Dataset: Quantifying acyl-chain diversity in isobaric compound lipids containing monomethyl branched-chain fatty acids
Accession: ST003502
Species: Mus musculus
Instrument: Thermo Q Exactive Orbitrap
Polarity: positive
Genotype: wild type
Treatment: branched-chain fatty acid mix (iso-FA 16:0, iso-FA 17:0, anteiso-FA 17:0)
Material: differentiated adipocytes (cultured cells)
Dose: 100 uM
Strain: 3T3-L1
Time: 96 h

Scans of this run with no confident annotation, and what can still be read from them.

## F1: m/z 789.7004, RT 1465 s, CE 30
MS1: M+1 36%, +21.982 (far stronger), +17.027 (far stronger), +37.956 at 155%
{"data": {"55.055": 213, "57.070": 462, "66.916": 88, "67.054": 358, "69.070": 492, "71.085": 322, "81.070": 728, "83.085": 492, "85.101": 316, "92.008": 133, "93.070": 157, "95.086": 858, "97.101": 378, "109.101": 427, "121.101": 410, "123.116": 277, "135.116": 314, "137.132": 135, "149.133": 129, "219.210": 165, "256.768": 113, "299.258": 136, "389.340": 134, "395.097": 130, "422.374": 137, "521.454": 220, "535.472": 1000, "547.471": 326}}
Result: By mass alone: 137.132 C10H17+, 135.116 C10H15+, 123.116 C9H15+, 121.101 C9H13+, 109.101 C8H13+, 97.101 C7H13+, 95.086 C7H11+, 93.070 C7H9+, 85.101 C6H13+, 83.085 C6H11+, 81.070 C6H9+, 71.085 C5H11+, 69.070 C5H9+, 67.054 C5H7+, 57.070 C4H9+, 55.055 C4H7+.

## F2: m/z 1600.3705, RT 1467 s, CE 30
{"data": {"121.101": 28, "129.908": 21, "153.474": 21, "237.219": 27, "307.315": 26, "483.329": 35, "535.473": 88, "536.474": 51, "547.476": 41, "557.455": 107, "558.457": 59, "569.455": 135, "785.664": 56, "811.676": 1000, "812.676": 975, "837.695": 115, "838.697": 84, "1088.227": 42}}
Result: Tentative composition C100H184NaO12+. This ion alone may not settle the call. Much of the strong signal is not assigned to this ion.

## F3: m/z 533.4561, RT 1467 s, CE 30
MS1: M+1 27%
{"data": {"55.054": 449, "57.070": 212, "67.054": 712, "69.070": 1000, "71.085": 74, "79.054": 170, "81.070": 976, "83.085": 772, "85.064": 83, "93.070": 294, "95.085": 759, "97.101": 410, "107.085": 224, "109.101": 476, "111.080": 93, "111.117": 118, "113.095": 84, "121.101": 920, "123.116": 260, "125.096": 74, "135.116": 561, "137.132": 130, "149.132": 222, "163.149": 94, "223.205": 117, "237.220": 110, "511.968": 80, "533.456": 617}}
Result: Tentative composition C34H61O4+.
Assigned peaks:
55.054: C4H7+
57.070: C4H9+
67.054: C5H7+
69.070: C5H9+
71.085: C5H11+
79.054: C6H7+
81.070: C6H9+
83.085: C6H11+
85.064: C5H9O+
93.070: C7H9+
95.085: C7H11+
97.101: C7H13+
107.085: C8H11+
109.101: C8H13+
111.080: C7H11O+
111.117: C8H15+
113.095: C7H13O+
121.101: C9H13+
123.116: C9H15+
125.096: C8H13O+
135.116: C10H15+
137.132: C10H17+
149.132: C11H17+
163.149: C12H19+
223.205: C15H27O+
237.220: C16H29O+
533.456: C34H61O4+ (precursor)

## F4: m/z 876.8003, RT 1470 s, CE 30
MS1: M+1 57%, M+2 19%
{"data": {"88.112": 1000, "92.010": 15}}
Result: Tentative composition C55H106NO6+. A better scan would help confirm this.

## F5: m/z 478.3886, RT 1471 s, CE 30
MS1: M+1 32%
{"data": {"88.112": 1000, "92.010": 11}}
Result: Tentative composition C29H52NO4+. Class: Steroids and steroid derivatives. A better scan would help confirm this.
Assigned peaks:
88.112: C5H14N+

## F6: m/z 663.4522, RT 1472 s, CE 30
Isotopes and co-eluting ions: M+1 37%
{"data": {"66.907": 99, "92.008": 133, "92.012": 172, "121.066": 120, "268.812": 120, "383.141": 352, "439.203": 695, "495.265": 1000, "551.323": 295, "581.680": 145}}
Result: [M+H]+ of C42H63O4P; best candidate, uncertain: Tris(2,4-di-tert-butylphenyl)phosphate, CC(C)(C)c1ccc(OP(=O)(Oc2ccc(C(C)(C)C)cc2C(C)(C)C)Oc2ccc(C(C)(C)C)cc2C(C)(C)C)c(C(C)(C)C)c1. Class: Organic phosphoric acids and derivatives. A better scan would help confirm this.
Assigned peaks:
439.203: C26H32O4P+
495.265: C30H40O4P+
Possible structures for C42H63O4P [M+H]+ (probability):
Tris(2,4-di-tert-butylphenyl)phosphate, CC(C)(C)c1ccc(OP(=O)(Oc2ccc(C(C)(C)C)cc2C(C)(C)C)Oc2ccc(C(C)(C)C)cc2C(C)(C)C)c(C(C)(C)C)c1: 0.62
not listed: 0.38

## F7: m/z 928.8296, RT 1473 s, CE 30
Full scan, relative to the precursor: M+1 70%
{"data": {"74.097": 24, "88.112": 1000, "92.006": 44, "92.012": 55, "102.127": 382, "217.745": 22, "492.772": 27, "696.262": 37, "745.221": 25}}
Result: Tentative composition C59H110NO6+. A better scan would help confirm this.

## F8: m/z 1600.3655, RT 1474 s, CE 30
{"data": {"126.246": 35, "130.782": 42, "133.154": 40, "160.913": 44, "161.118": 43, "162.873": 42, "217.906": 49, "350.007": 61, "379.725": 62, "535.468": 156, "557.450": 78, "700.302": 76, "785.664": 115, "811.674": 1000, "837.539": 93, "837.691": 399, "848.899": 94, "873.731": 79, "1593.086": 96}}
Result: The ion is C100H184NaO12+. This ion alone may not settle the call. Much of the strong signal is not assigned to this ion.

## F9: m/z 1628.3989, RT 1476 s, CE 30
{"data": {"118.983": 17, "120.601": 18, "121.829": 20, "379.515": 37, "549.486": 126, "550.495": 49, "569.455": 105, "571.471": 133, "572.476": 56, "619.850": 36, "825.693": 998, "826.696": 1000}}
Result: The ion is C102H188NaO12+. This ion alone may not settle the call. Much of the strong signal is not assigned to this ion.

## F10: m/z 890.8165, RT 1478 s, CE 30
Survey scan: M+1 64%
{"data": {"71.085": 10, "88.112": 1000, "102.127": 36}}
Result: Tentative composition C56H108NO6+.

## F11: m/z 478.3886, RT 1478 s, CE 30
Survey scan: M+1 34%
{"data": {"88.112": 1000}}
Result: The ion is C29H52NO4+. Class: Steroids and steroid derivatives. A better scan would help confirm this.
Assigned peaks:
88.112: C5H14N+

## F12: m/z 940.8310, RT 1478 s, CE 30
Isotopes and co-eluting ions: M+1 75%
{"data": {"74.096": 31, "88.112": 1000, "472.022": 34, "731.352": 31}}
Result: Tentative composition C60H110NO6+.

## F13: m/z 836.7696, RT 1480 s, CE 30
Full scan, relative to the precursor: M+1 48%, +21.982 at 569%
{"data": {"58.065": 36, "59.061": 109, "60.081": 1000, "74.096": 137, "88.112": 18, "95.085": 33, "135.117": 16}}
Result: Tentative composition C52H102NO6+.
Assigned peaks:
60.081: C3H10N+
74.096: C4H12N+

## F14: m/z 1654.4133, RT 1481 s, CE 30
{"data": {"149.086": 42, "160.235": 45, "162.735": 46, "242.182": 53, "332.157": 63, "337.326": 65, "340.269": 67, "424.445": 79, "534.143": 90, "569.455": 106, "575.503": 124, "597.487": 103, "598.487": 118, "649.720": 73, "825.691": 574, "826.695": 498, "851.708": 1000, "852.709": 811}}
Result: Tentative composition C106H189O12+. This ion alone may not settle the call. Much of the strong signal is not assigned to this ion.

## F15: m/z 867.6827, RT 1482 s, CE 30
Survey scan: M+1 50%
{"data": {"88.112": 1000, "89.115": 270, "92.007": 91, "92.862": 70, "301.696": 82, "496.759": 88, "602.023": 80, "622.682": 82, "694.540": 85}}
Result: Tentative composition C53H96KO6+. This ion alone may not settle the call. Much of the strong signal is not assigned to this ion.

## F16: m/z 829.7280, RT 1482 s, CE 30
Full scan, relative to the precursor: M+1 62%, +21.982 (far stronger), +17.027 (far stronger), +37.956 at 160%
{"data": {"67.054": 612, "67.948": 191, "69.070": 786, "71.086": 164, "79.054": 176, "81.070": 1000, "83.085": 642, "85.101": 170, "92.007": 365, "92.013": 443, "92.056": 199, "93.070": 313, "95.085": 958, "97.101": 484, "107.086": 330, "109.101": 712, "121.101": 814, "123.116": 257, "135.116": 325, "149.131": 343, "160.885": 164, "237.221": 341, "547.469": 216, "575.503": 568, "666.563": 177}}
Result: C53H97O6+; most likely C53H96O6 as [M+H]+. No structure assigned.
Assigned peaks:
67.054: C5H7+
69.070: C5H9+
71.086: C5H11+
79.054: C6H7+
81.070: C6H9+
83.085: C6H11+
85.101: C6H13+
93.070: C7H9+
95.085: C7H11+
97.101: C7H13+
107.086: C8H11+
109.101: C8H13+
121.101: C9H13+
123.116: C9H15+
135.116: C10H15+
149.131: C11H17+
237.221: C16H29O+
547.469: C35H63O4+
575.503: C37H67O4+

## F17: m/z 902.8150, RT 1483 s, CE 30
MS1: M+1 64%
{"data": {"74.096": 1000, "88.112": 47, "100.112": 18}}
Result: The ion is C57H108NO6+. Class: Glycerolipids.

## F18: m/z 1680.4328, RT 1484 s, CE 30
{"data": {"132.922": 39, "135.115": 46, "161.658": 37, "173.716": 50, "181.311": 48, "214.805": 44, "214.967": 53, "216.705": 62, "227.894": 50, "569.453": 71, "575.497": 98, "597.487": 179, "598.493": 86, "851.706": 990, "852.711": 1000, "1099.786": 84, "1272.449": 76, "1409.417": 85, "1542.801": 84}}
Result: Tentative composition C106H192NaO12+. This ion alone may not settle the call. Much of the strong signal is not assigned to this ion.

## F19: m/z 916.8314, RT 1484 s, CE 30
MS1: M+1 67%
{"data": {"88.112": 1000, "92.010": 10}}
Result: Tentative composition C58H110NO6+. A better scan would help confirm this.
